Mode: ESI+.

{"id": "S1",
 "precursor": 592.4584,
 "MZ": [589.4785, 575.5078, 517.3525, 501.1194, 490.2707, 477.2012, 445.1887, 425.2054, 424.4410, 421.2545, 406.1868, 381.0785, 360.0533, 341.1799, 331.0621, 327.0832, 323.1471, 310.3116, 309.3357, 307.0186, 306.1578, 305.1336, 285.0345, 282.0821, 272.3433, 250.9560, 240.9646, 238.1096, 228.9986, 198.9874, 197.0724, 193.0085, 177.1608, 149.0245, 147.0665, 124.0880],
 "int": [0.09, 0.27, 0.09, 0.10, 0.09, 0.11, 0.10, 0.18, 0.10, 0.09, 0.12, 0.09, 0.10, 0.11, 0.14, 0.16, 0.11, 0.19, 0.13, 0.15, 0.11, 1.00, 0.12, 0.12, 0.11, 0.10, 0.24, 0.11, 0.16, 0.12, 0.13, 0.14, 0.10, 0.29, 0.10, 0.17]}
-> Main product ions: 323.1471 C17H23O6+, 310.3116 C20H40NO+, 149.0245 C8H5O3+, 147.0665 C6H11O4+. Ion formula probably C35H62NO6+. RT = 9.9 min

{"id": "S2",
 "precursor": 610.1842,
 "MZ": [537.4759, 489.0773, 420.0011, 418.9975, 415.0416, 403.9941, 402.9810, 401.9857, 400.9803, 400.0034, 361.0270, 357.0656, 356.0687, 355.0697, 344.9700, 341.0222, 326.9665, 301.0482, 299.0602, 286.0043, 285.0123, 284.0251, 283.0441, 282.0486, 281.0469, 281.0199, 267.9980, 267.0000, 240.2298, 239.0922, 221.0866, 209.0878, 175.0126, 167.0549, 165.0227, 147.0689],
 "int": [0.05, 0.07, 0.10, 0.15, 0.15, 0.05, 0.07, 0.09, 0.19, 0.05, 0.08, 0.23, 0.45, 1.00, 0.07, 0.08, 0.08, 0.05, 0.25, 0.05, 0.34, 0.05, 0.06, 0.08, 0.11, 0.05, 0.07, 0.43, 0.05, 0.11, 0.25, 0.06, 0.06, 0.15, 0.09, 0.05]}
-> Likely siloxane background ion. A better scan would help confirm this. RT = 10.2 min

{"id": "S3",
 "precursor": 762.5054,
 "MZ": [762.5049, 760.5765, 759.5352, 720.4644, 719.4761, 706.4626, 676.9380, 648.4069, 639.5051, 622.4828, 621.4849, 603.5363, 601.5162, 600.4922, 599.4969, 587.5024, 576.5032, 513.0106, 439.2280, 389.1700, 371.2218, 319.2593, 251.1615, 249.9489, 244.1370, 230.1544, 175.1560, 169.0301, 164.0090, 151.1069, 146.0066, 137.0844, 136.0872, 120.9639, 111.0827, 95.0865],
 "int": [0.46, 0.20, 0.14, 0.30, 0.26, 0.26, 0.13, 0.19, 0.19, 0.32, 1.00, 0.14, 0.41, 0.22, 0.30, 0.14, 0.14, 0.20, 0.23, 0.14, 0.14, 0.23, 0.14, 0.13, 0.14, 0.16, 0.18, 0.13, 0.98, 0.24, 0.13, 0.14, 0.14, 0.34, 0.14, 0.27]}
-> Fragments: 319.2593 C19H36NaO2+, 251.1615 C13H24NaO3+, 230.1544 C15H20NO+, 164.0090 C2H8NNaO4P+, 146.0066 C2H5NNaO5+, 95.0865 C7H11+. Ion formula probably C41H74NNaO8P+. RT = 10.3 min

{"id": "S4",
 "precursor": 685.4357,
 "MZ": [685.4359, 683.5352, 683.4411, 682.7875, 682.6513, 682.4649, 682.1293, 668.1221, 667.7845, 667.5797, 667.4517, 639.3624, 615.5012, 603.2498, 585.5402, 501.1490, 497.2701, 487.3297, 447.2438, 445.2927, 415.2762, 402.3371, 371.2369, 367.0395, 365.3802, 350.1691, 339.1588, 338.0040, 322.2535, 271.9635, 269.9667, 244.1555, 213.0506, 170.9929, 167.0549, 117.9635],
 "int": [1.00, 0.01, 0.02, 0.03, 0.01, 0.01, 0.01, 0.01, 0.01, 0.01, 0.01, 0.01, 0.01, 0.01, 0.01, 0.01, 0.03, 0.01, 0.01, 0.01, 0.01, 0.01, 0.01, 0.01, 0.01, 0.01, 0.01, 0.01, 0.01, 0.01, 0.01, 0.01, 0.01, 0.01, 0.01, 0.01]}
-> Ion formula probably C42H63NaO4P+. This ion alone may not settle the call. RT = 10.3 min

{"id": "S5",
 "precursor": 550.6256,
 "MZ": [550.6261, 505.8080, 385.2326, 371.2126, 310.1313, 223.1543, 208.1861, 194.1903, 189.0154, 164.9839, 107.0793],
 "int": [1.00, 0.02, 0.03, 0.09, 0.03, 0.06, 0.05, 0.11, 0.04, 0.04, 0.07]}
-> Ion formula probably C38H80N+. RT = 10.3 min

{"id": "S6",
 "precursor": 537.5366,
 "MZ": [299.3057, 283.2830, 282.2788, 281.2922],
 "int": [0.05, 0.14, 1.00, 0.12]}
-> Tentatively N-[2-(hexadecanoylamino)ethyl]hexadecanamide, CCCCCCCCCCCCCCCC(=O)NCCNC(=O)CCCCCCCCCCCCCCC or a related isomer (C34H68N2O2, [M+H]+). RT = 10.4 min.
Ranked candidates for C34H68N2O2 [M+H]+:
- N-[2-(hexadecanoylamino)ethyl]hexadecanamide, CCCCCCCCCCCCCCCC(=O)NCCNC(=O)CCCCCCCCCCCCCCC, p=0.62
- something else, p=0.38

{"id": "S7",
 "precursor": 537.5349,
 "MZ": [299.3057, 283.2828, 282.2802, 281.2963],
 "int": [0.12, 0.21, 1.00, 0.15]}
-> Main product ions: 299.3057 C18H39N2O+, 282.2802 C18H36NO+, 281.2963 C18H37N2+. Tentatively N-[2-(hexadecanoylamino)ethyl]hexadecanamide, CCCCCCCCCCCCCCCC(=O)NCCNC(=O)CCCCCCCCCCCCCCC or a related isomer (C34H68N2O2, [M+H]+). RT = 10.4 min.
Ranked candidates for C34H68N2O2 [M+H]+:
- N-[2-(hexadecanoylamino)ethyl]hexadecanamide, CCCCCCCCCCCCCCCC(=O)NCCNC(=O)CCCCCCCCCCCCCCC, p=0.68
- something else, p=0.32

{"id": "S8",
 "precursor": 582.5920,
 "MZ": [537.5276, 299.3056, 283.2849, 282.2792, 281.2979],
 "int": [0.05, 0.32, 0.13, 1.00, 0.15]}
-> Assigned ions: 299.3056 C18H39N2O+, 282.2792 C18H36NO+. Tentatively N-[2-(hexadecanoylamino)ethyl]octadecanamide, CCCCCCCCCCCCCCCCCC(=O)NCCNC(=O)CCCCCCCCCCCCCCC or a related isomer (C36H72N2O2, [M+NH4]+). RT = 10.4 min.
Ranked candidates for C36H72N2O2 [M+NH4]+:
- N-[2-(hexadecanoylamino)ethyl]octadecanamide, CCCCCCCCCCCCCCCCCC(=O)NCCNC(=O)CCCCCCCCCCCCCCC, p=0.69
- something else, p=0.31

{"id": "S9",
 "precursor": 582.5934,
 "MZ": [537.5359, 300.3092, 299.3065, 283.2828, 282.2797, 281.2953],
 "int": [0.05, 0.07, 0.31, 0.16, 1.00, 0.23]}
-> Fragments: 537.5359 C34H69N2O2+, 299.3065 C18H39N2O+, 282.2797 C18H36NO+, 281.2953 C18H37N2+. [M+NH4]+ of C36H72N2O2; probably N-[2-(hexadecanoylamino)ethyl]octadecanamide, CCCCCCCCCCCCCCCCCC(=O)NCCNC(=O)CCCCCCCCCCCCCCC or a near isomer. RT = 10.4 min.
Ranked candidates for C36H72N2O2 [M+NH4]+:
- N-[2-(hexadecanoylamino)ethyl]octadecanamide, CCCCCCCCCCCCCCCCCC(=O)NCCNC(=O)CCCCCCCCCCCCCCC, p=0.71
- something else, p=0.29

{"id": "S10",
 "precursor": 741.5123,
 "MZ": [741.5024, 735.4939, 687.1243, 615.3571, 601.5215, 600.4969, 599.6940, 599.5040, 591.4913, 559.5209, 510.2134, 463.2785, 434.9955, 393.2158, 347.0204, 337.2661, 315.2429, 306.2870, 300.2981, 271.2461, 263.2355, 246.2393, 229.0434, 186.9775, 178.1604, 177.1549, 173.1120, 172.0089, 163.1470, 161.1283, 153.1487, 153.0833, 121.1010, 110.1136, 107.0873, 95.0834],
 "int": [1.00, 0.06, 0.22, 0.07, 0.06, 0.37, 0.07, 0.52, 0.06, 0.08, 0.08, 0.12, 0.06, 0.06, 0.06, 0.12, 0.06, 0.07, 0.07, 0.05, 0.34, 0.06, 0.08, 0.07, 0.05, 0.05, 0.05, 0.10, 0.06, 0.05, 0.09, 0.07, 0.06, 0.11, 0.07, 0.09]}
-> Mass differences fit C2H8NO4P to 600.4969. Low-mass fragments fit 121.1010 C9H13+. RT = 10.5 min

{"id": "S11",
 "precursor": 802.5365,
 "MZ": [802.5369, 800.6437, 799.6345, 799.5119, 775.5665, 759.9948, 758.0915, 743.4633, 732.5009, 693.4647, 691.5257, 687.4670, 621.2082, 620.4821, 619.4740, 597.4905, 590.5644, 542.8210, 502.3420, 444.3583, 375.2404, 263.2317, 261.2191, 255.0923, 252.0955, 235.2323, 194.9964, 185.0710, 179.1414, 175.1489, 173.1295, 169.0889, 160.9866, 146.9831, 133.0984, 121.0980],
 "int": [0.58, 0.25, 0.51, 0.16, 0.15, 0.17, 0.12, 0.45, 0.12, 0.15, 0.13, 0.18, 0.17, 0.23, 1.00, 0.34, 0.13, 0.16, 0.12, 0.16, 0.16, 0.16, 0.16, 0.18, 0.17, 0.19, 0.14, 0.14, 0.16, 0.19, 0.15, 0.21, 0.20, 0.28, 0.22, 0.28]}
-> Probably PC 36:5, C44H78NO8P, as [M+Na]+. This ion alone may not settle the call. RT = 10.5 min

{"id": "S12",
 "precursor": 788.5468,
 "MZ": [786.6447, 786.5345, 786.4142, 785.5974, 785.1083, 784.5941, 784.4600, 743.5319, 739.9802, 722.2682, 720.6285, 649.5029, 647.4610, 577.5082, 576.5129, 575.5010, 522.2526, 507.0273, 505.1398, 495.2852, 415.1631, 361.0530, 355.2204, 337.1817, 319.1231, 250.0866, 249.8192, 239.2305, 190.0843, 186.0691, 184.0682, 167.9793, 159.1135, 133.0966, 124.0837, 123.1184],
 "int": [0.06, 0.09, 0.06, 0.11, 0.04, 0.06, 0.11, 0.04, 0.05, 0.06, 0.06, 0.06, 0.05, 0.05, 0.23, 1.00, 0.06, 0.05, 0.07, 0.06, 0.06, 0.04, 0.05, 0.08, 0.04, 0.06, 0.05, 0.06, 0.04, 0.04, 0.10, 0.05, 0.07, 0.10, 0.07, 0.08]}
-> Peaks explained: 649.5029 C39H69O7+, 575.5010 C37H67O4+, 337.1817 C22H25O3+, 250.0866 C16H12NO2+. Ion formula probably C42H79NO10P+. RT = 10.5 min

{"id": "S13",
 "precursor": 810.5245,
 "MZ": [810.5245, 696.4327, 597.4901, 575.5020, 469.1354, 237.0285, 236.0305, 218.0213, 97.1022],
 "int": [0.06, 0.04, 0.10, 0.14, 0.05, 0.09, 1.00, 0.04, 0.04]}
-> Fragments: 237.0285 C9H11NaO4P+, 97.1022 C7H13+. C42H78NNaO10P+; most likely C42H78NO10P as [M+Na]+. No structure assigned. RT = 10.6 min.
Ranked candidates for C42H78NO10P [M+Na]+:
- CCCCCC=CCC=CCCCCCCCC(=O)OC(COC(=O)CCCCCCCCCCCCCCC)COP(=O)(O)OCCNC(C)C(=O)O, p=0.46
- something else, p=0.54

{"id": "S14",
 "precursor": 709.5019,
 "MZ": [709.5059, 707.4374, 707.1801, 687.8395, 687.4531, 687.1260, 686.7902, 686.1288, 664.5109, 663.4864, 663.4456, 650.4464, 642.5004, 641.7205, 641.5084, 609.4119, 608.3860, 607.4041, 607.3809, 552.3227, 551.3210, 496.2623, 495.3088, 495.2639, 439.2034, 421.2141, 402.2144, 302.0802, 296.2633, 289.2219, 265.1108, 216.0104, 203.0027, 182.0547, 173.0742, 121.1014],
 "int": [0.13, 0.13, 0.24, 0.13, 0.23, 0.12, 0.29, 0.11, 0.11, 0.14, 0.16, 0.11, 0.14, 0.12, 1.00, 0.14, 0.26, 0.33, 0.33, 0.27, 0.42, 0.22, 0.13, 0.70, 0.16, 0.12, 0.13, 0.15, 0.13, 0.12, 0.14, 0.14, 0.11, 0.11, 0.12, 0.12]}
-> Ion formula probably C37H74O10P+. This ion alone may not settle the call. Some main peaks are unassigned, so the spectrum may be mixed. RT = 10.6 min

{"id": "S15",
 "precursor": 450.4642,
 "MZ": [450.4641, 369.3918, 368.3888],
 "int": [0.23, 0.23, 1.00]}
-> Ion formula probably C30H60NO+. A better scan would help confirm this. RT = 10.6 min

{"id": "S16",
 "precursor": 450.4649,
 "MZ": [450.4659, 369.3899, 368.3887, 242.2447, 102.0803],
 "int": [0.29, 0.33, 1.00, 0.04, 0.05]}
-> Ion formula probably C30H60NO+. A better scan would help confirm this. RT = 10.6 min

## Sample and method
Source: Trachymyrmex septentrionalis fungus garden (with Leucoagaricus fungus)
Instrument: maXis
Setting: Georgia (colony collection site)
Latitude and longitude as deposited: 33.08 N, 81.77 W
Material: fungus garden
Extract: dichloromethane-methanol 2:1
Method: UPLC C18 reversed phase, maXis Q-TOF, ESI positive
Health: healthy
Project: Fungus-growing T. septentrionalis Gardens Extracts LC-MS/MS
Keywords: Trachymyrmex septentrionalis
Repository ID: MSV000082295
